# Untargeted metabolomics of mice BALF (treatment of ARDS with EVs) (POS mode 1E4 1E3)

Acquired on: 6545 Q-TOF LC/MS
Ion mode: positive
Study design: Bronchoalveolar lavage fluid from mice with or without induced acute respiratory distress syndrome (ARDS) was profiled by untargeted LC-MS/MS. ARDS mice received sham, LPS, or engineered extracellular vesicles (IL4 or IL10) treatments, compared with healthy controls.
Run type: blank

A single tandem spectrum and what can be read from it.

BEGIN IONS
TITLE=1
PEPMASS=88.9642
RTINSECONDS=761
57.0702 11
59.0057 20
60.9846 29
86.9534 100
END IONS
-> Likely inorganic or metal-containing ion.
